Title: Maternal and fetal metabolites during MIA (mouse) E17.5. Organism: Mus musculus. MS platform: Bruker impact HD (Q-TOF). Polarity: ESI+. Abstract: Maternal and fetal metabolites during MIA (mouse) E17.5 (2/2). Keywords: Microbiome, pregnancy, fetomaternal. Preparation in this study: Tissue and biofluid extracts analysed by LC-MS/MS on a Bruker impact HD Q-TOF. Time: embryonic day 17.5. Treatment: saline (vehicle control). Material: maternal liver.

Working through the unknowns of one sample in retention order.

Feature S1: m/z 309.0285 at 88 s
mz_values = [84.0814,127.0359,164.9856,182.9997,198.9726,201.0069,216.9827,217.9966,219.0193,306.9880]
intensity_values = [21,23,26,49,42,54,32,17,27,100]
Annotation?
By mass alone: 84.0814 C5H10N+. Often a marker: 84.0814 (lysine or pipecolate immonium); isomers are possible.

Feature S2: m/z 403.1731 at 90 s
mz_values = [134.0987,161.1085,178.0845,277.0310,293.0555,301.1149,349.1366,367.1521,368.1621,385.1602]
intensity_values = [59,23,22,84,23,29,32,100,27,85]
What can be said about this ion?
Neutral losses: 2 H2O to 367.1521. Tentative formulas, best first: C17H27N2O9+ (score 0.20, explains 60%).

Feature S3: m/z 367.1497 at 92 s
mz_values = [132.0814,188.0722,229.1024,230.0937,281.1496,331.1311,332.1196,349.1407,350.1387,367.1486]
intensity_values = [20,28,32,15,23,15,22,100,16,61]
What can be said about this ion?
Neutral losses: C3H2O3 to 281.1496. By mass alone: 132.0814 C9H10N+.

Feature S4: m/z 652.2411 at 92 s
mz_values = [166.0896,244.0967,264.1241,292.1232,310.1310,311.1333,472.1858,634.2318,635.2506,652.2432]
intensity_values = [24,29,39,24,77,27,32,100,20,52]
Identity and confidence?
Neutral losses: H2O to 634.2318. Tentative formulas, best first: C31H42NO12S+ (score 0.12, explains 89%).

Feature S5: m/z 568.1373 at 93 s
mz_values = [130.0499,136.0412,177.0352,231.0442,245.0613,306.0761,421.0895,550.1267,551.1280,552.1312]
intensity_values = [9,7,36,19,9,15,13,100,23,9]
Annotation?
Neutral losses: H2O to 550.1267. By mass alone: 130.0499 C5H8NO3+.

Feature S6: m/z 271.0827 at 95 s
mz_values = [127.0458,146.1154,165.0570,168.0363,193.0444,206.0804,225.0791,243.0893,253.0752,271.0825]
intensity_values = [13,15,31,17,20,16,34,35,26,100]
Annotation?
Unknown.

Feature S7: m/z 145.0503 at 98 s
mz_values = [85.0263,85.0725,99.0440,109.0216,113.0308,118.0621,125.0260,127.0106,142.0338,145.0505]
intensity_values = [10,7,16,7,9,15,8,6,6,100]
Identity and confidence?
Neutral losses: CH2O2 to 99.0440.

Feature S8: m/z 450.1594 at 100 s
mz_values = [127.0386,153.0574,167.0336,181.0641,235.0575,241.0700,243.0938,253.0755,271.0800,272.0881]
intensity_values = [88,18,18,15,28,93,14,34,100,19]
label = ["C6H7O3+","C11H7N+•","C8H7O4+","C13H9O+","","C11H13O6+","","","","C12H16O7+•"]
What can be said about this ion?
Likely formula C18H24O12 ([M+NH4]+, ion C18H28NO12+). A better scan would help confirm this.
Ranked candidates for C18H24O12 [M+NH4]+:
  15% Griselinoside, COC(=O)C1=COC(OC2OC(CO)C(O)C(O)C2O)C2C(C(=O)OC)CC(=O)C12
  85% not listed

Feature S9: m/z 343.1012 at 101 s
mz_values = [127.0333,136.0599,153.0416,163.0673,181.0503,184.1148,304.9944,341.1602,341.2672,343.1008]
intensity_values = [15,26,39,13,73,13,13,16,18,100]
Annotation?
Tentative composition C13H20NaO9+. Another ion of the same compound would help confirm this.

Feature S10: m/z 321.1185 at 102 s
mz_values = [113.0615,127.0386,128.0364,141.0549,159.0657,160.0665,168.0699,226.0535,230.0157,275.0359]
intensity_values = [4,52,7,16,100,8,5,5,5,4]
label = ["","C6H7O3+","","C7H9O3+","C7H11O4+","","","","",""]
Which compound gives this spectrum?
Tentative composition C13H21O9+. A better scan would help confirm this.

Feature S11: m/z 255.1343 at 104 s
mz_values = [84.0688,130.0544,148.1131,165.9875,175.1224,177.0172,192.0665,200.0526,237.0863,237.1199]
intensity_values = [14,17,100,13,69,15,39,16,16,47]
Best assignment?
Tentative composition C12H19N2O4+.

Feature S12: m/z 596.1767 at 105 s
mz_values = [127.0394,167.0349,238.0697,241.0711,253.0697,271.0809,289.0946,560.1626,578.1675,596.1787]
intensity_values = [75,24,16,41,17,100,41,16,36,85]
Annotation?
Neutral losses: H2O to 578.1675. By mass alone: 127.0394 C6H7O3+. Tentative formulas, best first: C18H40NNaO15PS+ (score 0.08, explains 100%).

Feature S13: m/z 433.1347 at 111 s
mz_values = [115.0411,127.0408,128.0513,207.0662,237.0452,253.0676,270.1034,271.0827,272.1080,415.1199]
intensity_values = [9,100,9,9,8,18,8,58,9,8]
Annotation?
Likely formula C18H24O12 ([M+H]+, ion C18H25O12+). Some main peaks are unassigned, so the spectrum may be mixed.

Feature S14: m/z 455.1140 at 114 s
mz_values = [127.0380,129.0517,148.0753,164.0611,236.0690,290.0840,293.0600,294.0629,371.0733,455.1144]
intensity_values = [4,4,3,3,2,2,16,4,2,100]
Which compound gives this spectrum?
Neutral losses: C6H10O5 to 293.0600.

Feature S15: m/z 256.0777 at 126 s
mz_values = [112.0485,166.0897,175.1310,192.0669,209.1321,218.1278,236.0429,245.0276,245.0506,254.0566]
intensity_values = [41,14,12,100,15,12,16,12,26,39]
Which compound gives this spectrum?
Not annotated.
